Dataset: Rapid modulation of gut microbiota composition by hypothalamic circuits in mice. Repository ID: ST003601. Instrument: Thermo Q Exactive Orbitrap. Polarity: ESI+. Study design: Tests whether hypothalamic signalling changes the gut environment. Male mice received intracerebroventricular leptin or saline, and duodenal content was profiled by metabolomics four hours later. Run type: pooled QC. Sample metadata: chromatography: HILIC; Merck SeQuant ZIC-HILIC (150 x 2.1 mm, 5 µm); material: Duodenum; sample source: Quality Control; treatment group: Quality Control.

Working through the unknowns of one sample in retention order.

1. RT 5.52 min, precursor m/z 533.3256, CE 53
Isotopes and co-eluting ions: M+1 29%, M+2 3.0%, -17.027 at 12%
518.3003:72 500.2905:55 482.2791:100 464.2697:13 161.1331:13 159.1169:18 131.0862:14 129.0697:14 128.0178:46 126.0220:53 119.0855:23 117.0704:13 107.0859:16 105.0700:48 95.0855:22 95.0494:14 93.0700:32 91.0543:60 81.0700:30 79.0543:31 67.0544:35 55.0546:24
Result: Best ion formula, uncertain: C26H49N2O7S+. Estimated probability 0.53.
Peaks:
500.2905 C25H44N2O6S+•
464.2697 C25H40N2O4S+•
161.1331 C12H17+
159.1169 C12H15+
131.0862 C10H11+
129.0697 C10H9+
126.0220 C2H8NO3S+
119.0855 C9H11+
117.0704 C9H9+
107.0859 C8H11+
105.0700 C8H9+
95.0855 C7H11+
95.0494 C6H7O+
93.0700 C7H9+
91.0543 C7H7+
81.0700 C6H9+
79.0543 C6H7+
67.0544 C5H7+
55.0546 C4H7+

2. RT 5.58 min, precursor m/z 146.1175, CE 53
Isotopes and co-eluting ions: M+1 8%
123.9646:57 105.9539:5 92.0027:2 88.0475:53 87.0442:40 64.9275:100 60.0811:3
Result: The ion is C7H16NO2+. Much of the strong signal is not assigned to this ion.

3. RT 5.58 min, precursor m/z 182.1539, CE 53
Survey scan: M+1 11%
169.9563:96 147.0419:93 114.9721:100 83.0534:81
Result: Best ion formula, uncertain: C11H20NO+. Much of the strong signal is not assigned to this ion.

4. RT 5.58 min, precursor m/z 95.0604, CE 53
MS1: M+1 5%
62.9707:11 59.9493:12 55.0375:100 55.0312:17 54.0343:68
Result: The ion is C5H7N2+. Much of the strong signal is not assigned to this ion.

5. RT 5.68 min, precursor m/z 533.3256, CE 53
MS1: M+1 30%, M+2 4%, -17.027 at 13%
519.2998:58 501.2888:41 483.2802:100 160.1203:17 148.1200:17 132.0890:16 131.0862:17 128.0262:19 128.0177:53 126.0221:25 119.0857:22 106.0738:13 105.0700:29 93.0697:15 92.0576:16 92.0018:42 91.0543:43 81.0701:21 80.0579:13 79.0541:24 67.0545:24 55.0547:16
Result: The ion is C26H49N2O7S+. Another ion of the same compound would help confirm this. Estimated probability 0.93.
Peaks:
131.0862 C10H11+
126.0221 C2H8NO3S+
119.0857 C9H11+
105.0700 C8H9+
93.0697 C7H9+
91.0543 C7H7+
81.0701 C6H9+
79.0541 C6H7+
67.0545 C5H7+
55.0547 C4H7+

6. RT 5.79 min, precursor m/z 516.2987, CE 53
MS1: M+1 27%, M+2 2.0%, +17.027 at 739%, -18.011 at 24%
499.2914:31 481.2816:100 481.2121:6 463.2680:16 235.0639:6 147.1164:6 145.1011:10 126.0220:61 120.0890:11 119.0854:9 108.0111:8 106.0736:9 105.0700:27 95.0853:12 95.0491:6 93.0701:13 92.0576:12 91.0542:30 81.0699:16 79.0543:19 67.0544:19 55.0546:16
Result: The ion is C26H46NO7S+. Estimated probability 0.92.
Peaks:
235.0639 C9H15O5S+
147.1164 C11H15+
145.1011 C11H13+
126.0220 C2H8NO3S+
119.0854 C9H11+
108.0111 C2H6NO2S+
105.0700 C8H9+
95.0853 C7H11+
95.0491 C6H7O+
93.0701 C7H9+
91.0542 C7H7+
81.0699 C6H9+
79.0543 C6H7+
67.0544 C5H7+
55.0546 C4H7+

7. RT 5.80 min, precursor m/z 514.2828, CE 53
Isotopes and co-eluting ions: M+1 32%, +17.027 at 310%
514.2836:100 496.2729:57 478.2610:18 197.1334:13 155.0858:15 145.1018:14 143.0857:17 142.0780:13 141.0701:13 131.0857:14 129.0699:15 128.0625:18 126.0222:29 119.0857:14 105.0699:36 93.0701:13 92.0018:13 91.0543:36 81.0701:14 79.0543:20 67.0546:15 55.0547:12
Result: Best ion formula, uncertain: C26H44NO7S+. Class: Steroids and steroid derivatives. Estimated probability 0.76.
Peaks:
514.2836 precursor
496.2729 C26H42NO6S+ (loss of H2O)
197.1334 C15H17+
155.0858 C12H11+
145.1018 C11H13+
143.0857 C11H11+
142.0780 C11H10+•
141.0701 C11H9+
131.0857 C10H11+
129.0699 C10H9+
128.0625 C10H8+•
126.0222 C2H8NO3S+
119.0857 C9H11+
105.0699 C8H9+
93.0701 C7H9+
91.0543 C7H7+
81.0701 C6H9+
79.0543 C6H7+
67.0546 C5H7+
55.0547 C4H7+

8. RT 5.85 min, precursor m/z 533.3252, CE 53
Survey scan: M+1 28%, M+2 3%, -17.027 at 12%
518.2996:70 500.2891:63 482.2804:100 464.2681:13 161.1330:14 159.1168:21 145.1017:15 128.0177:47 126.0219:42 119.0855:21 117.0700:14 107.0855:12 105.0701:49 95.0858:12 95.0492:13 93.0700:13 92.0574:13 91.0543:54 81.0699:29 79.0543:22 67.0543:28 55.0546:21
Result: [M+NH4]+ of C26H45NO7S; a weak lead is Taurocholic acid, CC(CCC(=O)NCCS(=O)(=O)O)C1CCC2C3C(O)CC4CC(O)CCC4(C)C3CC(O)C12C or something close to it. Estimated probability 0.52.
Peaks:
482.2804 C25H42N2O5S+•
464.2681 C22H42NO7S+ (loss of C4H7N)
161.1330 C12H17+
159.1168 C12H15+
145.1017 C11H13+
126.0219 C2H8NO3S+
119.0855 C9H11+
117.0700 C9H9+
107.0855 C8H11+
105.0701 C8H9+
95.0858 C7H11+
95.0492 C6H7O+
93.0700 C7H9+
91.0543 C7H7+
81.0699 C6H9+
79.0543 C6H7+
67.0543 C5H7+
55.0546 C4H7+
